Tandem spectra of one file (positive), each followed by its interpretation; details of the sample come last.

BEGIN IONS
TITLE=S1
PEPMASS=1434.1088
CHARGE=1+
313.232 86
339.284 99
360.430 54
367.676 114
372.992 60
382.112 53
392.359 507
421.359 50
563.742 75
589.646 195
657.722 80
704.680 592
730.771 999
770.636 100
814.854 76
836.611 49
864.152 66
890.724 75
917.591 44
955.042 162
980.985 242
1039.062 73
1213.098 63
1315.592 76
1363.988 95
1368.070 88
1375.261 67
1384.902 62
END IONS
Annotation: Best ion formula, uncertain: C78H160N2NaO14P2+. This ion alone may not settle the call. Much of the strong signal is not assigned to this ion. It comes off at 60.9 min.

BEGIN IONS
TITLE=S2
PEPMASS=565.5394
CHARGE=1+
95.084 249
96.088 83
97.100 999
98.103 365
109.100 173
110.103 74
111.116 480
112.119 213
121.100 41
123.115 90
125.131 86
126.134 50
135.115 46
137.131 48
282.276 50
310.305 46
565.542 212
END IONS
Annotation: By mass alone: 125.131 C9H17+, 123.115 C9H15+, 111.116 C8H15+, 109.100 C8H13+, 97.100 C7H13+, 95.084 C7H11+. No confident formula. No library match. It comes off at 63.6 min.

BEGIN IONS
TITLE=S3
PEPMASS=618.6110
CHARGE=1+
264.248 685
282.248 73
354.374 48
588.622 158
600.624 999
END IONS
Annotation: The ion is C41H80NO2+. This scan alone may not settle the call. Much of the strong signal is not assigned to this ion. It comes off at 64.9 min.

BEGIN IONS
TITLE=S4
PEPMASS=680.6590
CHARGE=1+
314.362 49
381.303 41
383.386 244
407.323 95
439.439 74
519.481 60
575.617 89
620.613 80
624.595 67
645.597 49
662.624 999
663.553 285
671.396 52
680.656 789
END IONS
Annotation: Candidate ion formulas, none certain: C42H86N3O3+ 0.10. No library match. It comes off at 64.0 min.

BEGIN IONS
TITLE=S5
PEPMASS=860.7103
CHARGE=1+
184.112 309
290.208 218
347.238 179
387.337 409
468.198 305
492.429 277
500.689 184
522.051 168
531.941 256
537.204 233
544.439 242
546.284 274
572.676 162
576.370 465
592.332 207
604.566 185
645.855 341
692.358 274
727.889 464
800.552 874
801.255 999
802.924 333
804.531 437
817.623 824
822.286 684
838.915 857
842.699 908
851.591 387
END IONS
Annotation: Best ion formula, uncertain: C49H98NO10+. It comes off at 64.8 min.

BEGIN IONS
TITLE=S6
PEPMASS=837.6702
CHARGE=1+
146.980 280 C2H5NaO4P+
184.071 109
632.626 65
654.608 999 C42H81NNaO2+
778.600 447 C44H86NNaO6P+ (C3H9N lost)
837.673 41 C47H95N2NaO6P+ precursor
END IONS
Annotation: Probably SM 42:1;O2, C47H95N2O6P, as [M+Na]+. Estimated probability 0.82. It comes off at 62.6 min.

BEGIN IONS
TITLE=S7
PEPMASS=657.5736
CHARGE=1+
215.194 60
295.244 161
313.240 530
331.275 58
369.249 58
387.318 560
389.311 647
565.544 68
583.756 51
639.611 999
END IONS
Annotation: The ion is C43H77O4+. This scan alone may not settle the call. Much of the strong signal is not assigned to this ion. It comes off at 64.1 min.

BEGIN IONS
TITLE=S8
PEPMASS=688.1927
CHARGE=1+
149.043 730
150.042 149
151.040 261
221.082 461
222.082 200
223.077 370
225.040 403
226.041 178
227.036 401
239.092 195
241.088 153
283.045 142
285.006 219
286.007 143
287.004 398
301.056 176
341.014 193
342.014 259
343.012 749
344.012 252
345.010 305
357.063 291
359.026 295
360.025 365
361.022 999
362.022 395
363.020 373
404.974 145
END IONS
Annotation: By mass alone: 149.043 C5H9O5+. No confident formula. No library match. It comes off at 61.5 min.

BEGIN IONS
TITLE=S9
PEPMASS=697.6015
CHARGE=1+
311.291 999 C20H39O2+
312.294 580
341.303 42
END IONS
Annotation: Best ion formula, uncertain: C41H81N2O6+. This ion alone may not settle the call. Estimated probability 0.87. It comes off at 64.7 min.

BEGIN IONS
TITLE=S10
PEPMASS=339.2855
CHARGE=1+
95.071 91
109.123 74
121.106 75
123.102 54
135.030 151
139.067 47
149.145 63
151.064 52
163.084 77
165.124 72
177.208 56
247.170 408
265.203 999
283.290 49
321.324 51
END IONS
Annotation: The ion is C21H39O3+. This scan alone may not settle the call. Much of the strong signal is not assigned to this ion. It comes off at 61.5 min.

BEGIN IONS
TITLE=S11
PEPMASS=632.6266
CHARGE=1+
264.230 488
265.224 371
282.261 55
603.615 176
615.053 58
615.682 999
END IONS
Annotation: The ion is C42H82NO2+. This scan alone may not settle the call. Much of the strong signal is not assigned to this ion. It comes off at 63.6 min.

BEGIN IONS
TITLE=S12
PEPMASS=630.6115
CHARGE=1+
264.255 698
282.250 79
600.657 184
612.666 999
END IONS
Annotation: The ion is C42H80NO2+. This scan alone may not settle the call. Much of the strong signal is not assigned to this ion. It comes off at 63.8 min.

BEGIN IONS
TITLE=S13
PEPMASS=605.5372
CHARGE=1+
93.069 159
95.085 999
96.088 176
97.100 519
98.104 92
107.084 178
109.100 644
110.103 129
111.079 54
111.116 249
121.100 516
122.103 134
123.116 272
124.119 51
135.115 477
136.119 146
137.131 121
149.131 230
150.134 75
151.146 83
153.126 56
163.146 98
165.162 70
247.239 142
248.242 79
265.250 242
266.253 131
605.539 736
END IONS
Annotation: By mass alone: 165.162 C12H21+, 163.146 C12H19+, 153.126 C10H17O+, 151.146 C11H19+, 149.131 C11H17+, 137.131 C10H17+, 135.115 C10H15+, 123.116 C9H15+, 121.100 C9H13+, 111.116 C8H15+, 111.079 C7H11O+, 109.100 C8H13+, 107.084 C8H11+, 97.100 C7H13+, 95.085 C7H11+, 93.069 C7H9+. No confident formula. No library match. It comes off at 61.9 min.

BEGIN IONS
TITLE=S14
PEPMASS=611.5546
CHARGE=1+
95.085 999 C7H11+
97.100 431 C7H13+
109.100 724 C8H13+
111.116 130 C8H15+
113.059 70 C6H9O2+
123.115 357 C9H15+
125.131 54 C9H17+
131.069 316 C6H11O3+
137.131 174 C10H17+
149.043 96 C5H9O5+
149.079 170 C6H13O4+
221.082 95
221.224 77 C16H29+
222.082 60
239.093 44
239.233 217 C16H31O+
281.050 43
282.046 50
283.260 127 C18H35O2+
284.261 91
285.006 88
286.006 65
300.058 48
313.270 135 C19H37O3+
355.065 219
356.066 246
387.306 69 C22H43O5+
499.236 104
END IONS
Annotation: Best ion formula, uncertain: C38H75O5+. It comes off at 60.6 min.

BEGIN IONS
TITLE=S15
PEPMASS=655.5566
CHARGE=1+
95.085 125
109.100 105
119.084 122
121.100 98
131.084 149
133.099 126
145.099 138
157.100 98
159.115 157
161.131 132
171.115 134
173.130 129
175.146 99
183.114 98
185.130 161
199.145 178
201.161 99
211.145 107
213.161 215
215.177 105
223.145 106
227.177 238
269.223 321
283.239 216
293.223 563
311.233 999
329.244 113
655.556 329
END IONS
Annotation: By mass alone: 173.130 C13H17+, 171.115 C13H15+, 161.131 C12H17+, 159.115 C12H15+, 157.100 C12H13+, 145.099 C11H13+, 133.099 C10H13+, 131.084 C10H11+, 121.100 C9H13+, 119.084 C9H11+, 109.100 C8H13+, 95.085 C7H11+. No confident formula. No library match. It comes off at 63.6 min.

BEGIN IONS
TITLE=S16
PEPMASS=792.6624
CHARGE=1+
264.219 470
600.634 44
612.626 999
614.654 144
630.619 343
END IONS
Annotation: The ion is C48H90NO7+. This scan alone may not settle the call. It comes off at 61.4 min.

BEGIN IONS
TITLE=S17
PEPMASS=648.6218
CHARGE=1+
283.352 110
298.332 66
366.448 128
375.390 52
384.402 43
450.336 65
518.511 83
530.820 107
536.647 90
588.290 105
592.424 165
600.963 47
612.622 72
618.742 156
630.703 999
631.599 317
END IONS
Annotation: The ion is C42H82NO3+. This scan alone may not settle the call. It comes off at 63.8 min.

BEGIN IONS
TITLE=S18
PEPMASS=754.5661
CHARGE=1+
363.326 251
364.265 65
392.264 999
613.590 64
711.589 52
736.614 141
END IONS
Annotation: The ion is C43H81NO7P+. This scan alone may not settle the call. Estimated probability 0.96. It comes off at 60.8 min.

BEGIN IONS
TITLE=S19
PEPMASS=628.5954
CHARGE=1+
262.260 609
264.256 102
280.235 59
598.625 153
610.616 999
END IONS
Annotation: The ion is C42H78NO2+. This scan alone may not settle the call. Much of the strong signal is not assigned to this ion. It comes off at 62.3 min.

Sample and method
Organism or sample type: Homo sapiens
Instrument: LTQ Orbitrap Velos
Time: 24 h
Treatment: pandemic H1N1 influenza virus (Cal04)
Extract: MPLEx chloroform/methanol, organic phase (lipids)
Material: cultured lung cells, lipid extract
Method: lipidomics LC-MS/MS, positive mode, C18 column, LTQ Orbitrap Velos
Strain: Calu-3
Study: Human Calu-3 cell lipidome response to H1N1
Tags: omics, lipidomics, H7N9
